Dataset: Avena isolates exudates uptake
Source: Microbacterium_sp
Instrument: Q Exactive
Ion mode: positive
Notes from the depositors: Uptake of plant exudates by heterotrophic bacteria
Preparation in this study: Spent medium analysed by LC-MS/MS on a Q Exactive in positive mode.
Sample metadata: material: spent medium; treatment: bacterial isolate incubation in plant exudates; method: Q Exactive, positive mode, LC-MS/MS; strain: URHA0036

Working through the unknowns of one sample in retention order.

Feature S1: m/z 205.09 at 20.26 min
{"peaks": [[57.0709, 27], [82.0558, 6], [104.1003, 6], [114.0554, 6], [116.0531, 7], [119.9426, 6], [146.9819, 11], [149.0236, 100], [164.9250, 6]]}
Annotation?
Tentative composition C8H14NO5+. What was isolated is the M+1 isotope of that ion.

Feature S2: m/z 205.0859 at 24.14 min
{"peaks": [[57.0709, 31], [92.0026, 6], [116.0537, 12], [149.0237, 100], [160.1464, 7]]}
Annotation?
Small ions: 57.0709 C4H9+. No formula scored well. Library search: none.

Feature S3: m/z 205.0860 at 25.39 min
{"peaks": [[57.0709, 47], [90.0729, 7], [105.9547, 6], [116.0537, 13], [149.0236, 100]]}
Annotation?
Small ions: 57.0709 C4H9+. No formula scored well. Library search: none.

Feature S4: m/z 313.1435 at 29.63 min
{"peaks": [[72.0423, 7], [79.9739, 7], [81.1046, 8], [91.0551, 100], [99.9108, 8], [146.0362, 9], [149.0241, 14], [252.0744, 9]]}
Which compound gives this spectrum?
Small ions: 91.0551 C7H7+. No formula scored well. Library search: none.

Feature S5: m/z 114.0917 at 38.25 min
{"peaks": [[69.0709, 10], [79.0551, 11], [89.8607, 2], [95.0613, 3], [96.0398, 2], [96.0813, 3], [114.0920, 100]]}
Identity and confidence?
Small ions: 96.0813 C6H10N+, 69.0709 C5H9+. No formula scored well. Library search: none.

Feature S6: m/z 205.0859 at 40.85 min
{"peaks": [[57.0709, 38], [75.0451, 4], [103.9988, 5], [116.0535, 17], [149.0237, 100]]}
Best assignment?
Small ions: 57.0709 C4H9+. No formula scored well. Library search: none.
